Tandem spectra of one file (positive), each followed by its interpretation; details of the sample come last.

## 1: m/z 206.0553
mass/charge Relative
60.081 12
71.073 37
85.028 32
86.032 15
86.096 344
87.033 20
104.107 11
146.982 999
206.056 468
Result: [M+Na]+ of C5H14NO4P, probably Phosphocholine, C[N+](C)(C)CCOP(=O)([O-])O. Likely class: Organic phosphoric acids and derivatives. Retention 0.3 min.
Candidates for C5H14NO4P [M+Na]+, with the chance of each: Phosphocholine, C[N+](C)(C)CCOP(=O)([O-])O (90%) | other (10%)
Peak assignments: 86.096 = C5H12N+ | 146.982 = C2H5NaO4P+ loss of C3H9N | 206.056 = C5H14NNaO4P+ (precursor)

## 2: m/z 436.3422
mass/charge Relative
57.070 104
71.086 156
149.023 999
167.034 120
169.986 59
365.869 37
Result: C26H46NO4+; most likely C26H42O4 as [M+NH4]+. No structure assigned. Likely class: Benzene and substituted derivatives. Retention 0.2 min.
Candidates for C26H42O4 [M+NH4]+, with the chance of each: Dinonyl phthalate, CCCCCCCCCOC(=O)c1ccccc1C(=O)OCCCCCCCCC (11%) | Octyl decyl phthalate, CCCCCCCCCCOC(=O)c1ccccc1C(=O)OCCCCCCCC (5%) | 1-O-heptyl 2-O-undecyl benzene-1,2-dicarboxylate, CCCCCCCCCCCOC(=O)c1ccccc1C(=O)OCCCCCCC (4%) | bis(2-ethylheptyl) benzene-1,2-dicarboxylate, CCCCCC(CC)COC(=O)c1ccccc1C(=O)OCC(CC)CCCCC (3%) | other (77%)
Peak assignments: 57.070 = C4H9+ | 71.086 = C5H11+ | 149.023 = C8H5O3+ | 167.034 = C8H7O4+

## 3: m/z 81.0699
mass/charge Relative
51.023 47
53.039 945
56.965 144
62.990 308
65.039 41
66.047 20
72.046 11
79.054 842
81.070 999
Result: Ion formula C6H9+; adduct and structure open. Retention 0.2 min.

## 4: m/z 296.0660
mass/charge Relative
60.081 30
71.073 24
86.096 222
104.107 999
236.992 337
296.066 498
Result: [M+K]+ of C8H20NO6P, probably Glycero-3-phosphocholine, C[N+](C)(C)CCOP(=O)([O-])OCC(O)CO. Likely class: Glycerophospholipids. Retention 0.3 min.
Candidates for C8H20NO6P [M+K]+, with the chance of each: Glycero-3-phosphocholine, C[N+](C)(C)CCOP(=O)([O-])OCC(O)CO (87%) | other (13%)
Peak assignments: 86.096 = C5H12N+ | 104.107 = C5H14NO+ choline | 236.992 = C5H11KO6P+ (piece *CCOP(=O)([O-])OCC(O)CO) | 296.066 = C8H20KNO6P+ (precursor)

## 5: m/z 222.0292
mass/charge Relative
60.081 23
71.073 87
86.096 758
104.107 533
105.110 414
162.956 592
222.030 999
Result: [M+K]+ of C5H14NO4P, probably Phosphocholine, C[N+](C)(C)CCOP(=O)([O-])O. Retention 0.3 min.
Candidates for C5H14NO4P [M+K]+, with the chance of each: Phosphocholine, C[N+](C)(C)CCOP(=O)([O-])O (88%) | other (12%)
Peak assignments: 86.096 = C5H12N+ | 104.107 = C5H14NO+ choline | 162.956 = C2H5KO4P+ loss of C3H9N | 222.030 = C5H14KNO4P+ (precursor)

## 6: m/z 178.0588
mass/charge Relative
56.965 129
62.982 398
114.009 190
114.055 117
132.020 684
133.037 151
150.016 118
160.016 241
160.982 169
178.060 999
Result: Ion formula probably C6H9N3NaO2+. Some main peaks are unassigned, so the spectrum may be mixed. Retention 0.3 min.

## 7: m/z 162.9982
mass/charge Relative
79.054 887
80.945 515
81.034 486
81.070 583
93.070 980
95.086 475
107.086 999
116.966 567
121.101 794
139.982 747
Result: Reads as inorganic or metal-containing ion. This scan alone may not settle the call. Retention 0.2 min.

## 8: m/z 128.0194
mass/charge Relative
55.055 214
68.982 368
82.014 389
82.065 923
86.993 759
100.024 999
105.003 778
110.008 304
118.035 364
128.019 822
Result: Reads as magnesium adduct ion (MgC3H6NO3+). Retention 0.3 min.

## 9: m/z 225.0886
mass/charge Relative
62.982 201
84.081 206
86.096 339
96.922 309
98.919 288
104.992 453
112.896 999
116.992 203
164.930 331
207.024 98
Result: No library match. No formula scored well. Small ions: 86.096 C5H12N+, 84.081 C5H10N+. Commonly read as 86.096 (leucine or isoleucine immonium), 84.081 (lysine or pipecolate immonium), though other structures fit. Retention 0.3 min.

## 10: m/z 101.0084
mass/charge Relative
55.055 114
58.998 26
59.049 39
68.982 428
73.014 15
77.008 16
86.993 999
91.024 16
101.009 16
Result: Reads as magnesium adduct ion (MgC2H5O3+). Retention 0.3 min.

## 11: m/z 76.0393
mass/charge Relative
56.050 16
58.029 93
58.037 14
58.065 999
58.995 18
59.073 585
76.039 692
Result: Ion formula C2H6NO2+; adduct and structure open. Some main peaks are unassigned, so the spectrum may be mixed. Retention 0.4 min.

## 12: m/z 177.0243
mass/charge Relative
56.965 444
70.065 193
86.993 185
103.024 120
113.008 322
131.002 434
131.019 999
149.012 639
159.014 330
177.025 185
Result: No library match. No formula scored well. Mass differences fit H2O to 159.014, CH2O2 to 131.019, CH2O2 + H2O to 113.008, C2H2O3 to 103.024. Retention 0.3 min.

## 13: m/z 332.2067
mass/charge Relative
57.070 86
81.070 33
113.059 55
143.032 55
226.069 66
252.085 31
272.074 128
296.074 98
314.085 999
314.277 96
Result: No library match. No formula scored well. Small ions: 113.059 C6H9O2+, 57.070 C4H9+. Retention 0.2 min.

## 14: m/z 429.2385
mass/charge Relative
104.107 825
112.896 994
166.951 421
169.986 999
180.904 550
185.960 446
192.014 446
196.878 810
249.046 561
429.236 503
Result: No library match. No formula scored well. Small ions: 104.107 C5H14NO+. Commonly read as 104.107 (choline), though other structures fit. Retention 0.3 min.

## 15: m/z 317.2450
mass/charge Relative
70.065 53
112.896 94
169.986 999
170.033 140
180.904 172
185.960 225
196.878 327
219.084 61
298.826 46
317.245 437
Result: Ion formula C19H34NaO2+; adduct and structure open. Another ion of the same compound would help confirm this. Some main peaks are unassigned, so the spectrum may be mixed. Retention 0.3 min.

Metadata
Organism: Mus musculus
MS platform: Q Exactive
Material: large intestine tissue
Health: healthy
Treatment: uninfected control
Setting: 2.5 cm from anus
Method: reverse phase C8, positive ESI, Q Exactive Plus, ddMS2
Time: 89 days post infection
Title: Mice GIMap Large-Intestine Positive
